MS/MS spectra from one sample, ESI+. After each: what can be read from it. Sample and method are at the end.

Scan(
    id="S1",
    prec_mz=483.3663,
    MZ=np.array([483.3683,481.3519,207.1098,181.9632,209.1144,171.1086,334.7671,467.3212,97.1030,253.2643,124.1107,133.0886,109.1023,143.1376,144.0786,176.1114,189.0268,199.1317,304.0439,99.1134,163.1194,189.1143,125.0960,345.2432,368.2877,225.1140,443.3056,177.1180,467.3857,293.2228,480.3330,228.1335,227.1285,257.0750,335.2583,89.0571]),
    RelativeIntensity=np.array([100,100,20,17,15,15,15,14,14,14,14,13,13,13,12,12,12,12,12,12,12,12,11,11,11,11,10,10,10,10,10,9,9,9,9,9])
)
Tentative composition C28H51O6+. May be an in-source fragment. RT 8.1 min.

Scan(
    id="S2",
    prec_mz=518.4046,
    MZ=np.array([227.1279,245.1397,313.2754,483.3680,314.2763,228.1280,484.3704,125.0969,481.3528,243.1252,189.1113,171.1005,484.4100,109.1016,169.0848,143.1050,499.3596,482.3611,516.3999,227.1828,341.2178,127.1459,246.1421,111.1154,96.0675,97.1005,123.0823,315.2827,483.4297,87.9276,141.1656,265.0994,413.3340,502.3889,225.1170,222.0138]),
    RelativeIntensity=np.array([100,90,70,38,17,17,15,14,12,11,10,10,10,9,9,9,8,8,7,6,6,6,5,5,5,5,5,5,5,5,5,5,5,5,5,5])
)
Tentative composition C28H56NO7+. RT 8.1 min.
Assigned peaks: 97.1005 = C7H13+ | 109.1016 = C8H13+ | 125.0969 = C8H13O+ | 169.0848 = C9H13O3+ | 171.1005 = C9H15O3+ | 189.1113 = C9H17O4+ | 227.1279 = C12H19O4+ | 245.1397 = C12H21O5+ | 313.2754 = C19H37O3+ | 483.3680 = C28H51O6+

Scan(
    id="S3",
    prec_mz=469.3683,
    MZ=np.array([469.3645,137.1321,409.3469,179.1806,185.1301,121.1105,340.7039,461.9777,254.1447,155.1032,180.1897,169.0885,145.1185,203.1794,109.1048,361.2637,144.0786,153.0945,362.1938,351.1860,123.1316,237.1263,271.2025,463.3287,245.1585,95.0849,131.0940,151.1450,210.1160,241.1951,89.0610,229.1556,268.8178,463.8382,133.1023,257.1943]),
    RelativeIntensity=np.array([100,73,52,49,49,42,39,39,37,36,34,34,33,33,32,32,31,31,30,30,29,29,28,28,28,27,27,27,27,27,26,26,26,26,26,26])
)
Tentative composition C31H49O3+. Some main peaks are unassigned, so the spectrum may be mixed. RT 8.1 min.

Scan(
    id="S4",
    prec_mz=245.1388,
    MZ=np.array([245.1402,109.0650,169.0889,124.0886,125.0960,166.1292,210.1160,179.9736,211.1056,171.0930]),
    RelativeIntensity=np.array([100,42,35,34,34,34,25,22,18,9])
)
Tentative composition C12H21O5+. This scan alone may not settle the call. RT 8.1 min.

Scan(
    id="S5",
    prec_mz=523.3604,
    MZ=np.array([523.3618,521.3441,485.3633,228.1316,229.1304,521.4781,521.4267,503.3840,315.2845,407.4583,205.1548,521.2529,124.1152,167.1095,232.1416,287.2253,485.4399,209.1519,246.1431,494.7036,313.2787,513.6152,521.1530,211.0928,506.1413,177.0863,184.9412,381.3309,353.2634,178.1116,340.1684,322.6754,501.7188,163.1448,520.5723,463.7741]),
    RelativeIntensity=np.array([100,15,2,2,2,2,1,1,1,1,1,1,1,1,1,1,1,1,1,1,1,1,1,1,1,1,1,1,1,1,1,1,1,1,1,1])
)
Tentative composition C28H52NaO7+. This scan alone may not settle the call. RT 8.1 min.

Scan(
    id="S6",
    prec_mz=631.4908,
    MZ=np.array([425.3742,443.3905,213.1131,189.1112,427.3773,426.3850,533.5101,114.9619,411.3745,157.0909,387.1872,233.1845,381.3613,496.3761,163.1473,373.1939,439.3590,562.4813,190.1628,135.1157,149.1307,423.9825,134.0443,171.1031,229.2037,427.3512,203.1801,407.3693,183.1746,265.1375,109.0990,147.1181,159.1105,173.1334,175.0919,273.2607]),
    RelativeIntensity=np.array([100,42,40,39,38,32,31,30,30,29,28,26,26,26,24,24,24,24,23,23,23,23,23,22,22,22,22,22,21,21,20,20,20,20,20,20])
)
Tentative composition C39H67O6+. Some main peaks are unassigned, so the spectrum may be mixed. RT 8.1 min.

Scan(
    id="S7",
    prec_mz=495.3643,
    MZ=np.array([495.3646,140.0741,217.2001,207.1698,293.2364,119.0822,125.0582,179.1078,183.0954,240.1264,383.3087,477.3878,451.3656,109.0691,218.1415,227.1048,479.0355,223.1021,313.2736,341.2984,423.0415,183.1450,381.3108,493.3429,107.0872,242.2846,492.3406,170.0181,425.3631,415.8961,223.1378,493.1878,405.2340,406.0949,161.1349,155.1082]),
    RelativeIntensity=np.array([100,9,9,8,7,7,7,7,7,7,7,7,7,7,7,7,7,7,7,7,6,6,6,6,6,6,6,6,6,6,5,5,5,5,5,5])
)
Composition C27H52NaO6+; not identified further. Another ion of the same compound would help confirm this. RT 8.1 min.

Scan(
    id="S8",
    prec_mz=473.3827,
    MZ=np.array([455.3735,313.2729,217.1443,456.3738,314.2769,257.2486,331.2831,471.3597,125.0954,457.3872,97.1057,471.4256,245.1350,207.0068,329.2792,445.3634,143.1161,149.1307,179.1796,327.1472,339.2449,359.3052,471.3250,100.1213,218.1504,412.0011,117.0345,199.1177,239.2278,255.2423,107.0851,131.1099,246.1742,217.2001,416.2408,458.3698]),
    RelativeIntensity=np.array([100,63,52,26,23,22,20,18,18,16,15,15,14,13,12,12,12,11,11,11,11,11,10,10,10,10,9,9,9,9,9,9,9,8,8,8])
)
Tentative composition C27H53O6+. (p = 0.57). RT 8.1 min.
Assigned peaks: 107.0851 = C8H11+ | 117.0345 = C8H5O+ | 125.0954 = C8H13O+ | 179.1796 = C13H23+ | 217.1443 = C11H21O4+ | 257.2486 = C16H33O2+ | 313.2729 = C19H37O3+ | 331.2831 = C19H39O4+ | 455.3735 = C27H51O5+

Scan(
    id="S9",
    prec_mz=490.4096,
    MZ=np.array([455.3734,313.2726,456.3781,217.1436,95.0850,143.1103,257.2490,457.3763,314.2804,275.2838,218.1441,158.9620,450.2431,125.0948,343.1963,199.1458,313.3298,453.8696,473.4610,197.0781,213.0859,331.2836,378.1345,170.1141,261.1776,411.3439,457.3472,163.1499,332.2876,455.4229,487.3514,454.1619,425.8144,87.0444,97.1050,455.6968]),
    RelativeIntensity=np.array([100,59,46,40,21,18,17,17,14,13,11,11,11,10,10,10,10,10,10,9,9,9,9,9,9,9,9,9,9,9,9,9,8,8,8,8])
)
Tentative composition C27H56NO6+. RT 8.1 min.
Assigned peaks: 87.0444 = C4H7O2+ | 95.0850 = C7H11+ | 125.0948 = C8H13O+ | 217.1436 = C11H21O4+ | 257.2490 = C16H33O2+ | 313.2726 = C19H37O3+ | 331.2836 = C19H39O4+ | 411.3439 = C25H47O4+ | 455.3734 = C27H51O5+

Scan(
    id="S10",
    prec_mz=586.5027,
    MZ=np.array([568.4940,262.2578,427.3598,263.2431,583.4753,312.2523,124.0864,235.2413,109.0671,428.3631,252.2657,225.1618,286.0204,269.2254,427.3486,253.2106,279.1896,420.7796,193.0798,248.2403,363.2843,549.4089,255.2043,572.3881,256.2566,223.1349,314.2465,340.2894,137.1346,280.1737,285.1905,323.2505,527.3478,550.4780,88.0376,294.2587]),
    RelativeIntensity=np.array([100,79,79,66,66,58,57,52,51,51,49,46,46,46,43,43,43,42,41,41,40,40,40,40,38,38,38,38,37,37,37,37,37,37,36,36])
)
Tentative composition C34H68NO6+. This scan alone may not settle the call. Some main peaks are unassigned, so the spectrum may be mixed. RT 8.1 min.

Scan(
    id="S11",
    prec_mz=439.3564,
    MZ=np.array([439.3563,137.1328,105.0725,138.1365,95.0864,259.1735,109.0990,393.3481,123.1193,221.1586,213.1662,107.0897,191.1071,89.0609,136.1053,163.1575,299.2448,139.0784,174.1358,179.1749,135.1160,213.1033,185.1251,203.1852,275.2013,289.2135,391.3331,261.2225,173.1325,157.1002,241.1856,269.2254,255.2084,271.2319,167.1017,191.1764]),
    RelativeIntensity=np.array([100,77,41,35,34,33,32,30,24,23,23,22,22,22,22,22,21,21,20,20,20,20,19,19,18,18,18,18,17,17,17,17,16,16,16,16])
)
Composition C30H47O2+; not identified further. Some main peaks are unassigned, so the spectrum may be mixed. RT 8.1 min.

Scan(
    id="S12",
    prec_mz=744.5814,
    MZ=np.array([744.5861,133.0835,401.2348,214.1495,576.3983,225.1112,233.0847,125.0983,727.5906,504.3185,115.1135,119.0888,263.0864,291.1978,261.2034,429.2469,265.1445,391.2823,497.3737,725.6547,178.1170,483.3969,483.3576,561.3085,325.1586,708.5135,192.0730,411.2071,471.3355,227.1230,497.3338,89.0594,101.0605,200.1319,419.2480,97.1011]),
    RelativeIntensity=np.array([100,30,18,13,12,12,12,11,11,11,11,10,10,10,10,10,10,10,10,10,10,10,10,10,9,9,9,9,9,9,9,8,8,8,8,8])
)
Tentative composition C38H82NO12+. This scan alone may not settle the call. RT 8.2 min.

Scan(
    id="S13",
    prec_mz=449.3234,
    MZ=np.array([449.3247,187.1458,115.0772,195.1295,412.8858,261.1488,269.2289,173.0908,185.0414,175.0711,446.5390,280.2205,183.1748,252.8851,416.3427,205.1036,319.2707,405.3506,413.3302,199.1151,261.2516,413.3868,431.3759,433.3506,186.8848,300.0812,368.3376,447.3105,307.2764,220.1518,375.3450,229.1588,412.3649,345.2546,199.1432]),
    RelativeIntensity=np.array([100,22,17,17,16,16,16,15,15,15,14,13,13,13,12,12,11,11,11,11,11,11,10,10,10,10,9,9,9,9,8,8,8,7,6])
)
Tentative composition C25H46NaO5+. Another ion of the same compound would help confirm this. RT 8.2 min.

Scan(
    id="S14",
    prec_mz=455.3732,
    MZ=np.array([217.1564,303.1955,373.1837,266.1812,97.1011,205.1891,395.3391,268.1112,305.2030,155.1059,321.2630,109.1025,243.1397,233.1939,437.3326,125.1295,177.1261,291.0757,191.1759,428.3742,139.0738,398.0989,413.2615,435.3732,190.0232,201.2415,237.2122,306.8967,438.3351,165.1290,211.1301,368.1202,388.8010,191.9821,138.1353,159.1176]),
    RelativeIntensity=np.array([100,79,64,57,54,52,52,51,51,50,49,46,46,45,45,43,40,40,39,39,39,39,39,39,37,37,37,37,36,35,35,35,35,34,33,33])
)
Tentative composition C27H51O5+. Another ion of the same compound would help confirm this. Some main peaks are unassigned, so the spectrum may be mixed. RT 8.2 min.

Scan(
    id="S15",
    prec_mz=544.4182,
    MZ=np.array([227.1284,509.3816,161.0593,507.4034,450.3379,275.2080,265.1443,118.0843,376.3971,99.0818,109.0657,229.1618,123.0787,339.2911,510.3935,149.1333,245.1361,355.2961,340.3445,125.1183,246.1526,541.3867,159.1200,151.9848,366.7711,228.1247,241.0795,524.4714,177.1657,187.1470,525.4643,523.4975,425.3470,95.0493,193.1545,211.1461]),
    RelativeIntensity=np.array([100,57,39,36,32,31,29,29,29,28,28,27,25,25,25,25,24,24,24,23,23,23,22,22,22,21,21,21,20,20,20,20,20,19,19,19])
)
Mass differences fit H2O + NH3 to 509.3816. By mass alone: 149.1333 C11H17+, 109.0657 C7H9O+. RT 8.2 min.

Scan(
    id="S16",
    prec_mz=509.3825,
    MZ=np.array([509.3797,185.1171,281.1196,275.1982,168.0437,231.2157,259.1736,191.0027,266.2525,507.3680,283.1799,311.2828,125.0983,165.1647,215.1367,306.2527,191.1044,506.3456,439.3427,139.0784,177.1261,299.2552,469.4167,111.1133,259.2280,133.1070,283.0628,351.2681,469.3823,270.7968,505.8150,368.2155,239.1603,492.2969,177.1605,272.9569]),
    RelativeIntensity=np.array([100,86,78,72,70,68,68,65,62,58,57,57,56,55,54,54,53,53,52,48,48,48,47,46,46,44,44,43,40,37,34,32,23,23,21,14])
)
Tentative composition C30H53O6+. This scan alone may not settle the call. Some main peaks are unassigned, so the spectrum may be mixed. RT 8.2 min.

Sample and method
Source given for the study: Homo sapiens
MS platform: maXis
Study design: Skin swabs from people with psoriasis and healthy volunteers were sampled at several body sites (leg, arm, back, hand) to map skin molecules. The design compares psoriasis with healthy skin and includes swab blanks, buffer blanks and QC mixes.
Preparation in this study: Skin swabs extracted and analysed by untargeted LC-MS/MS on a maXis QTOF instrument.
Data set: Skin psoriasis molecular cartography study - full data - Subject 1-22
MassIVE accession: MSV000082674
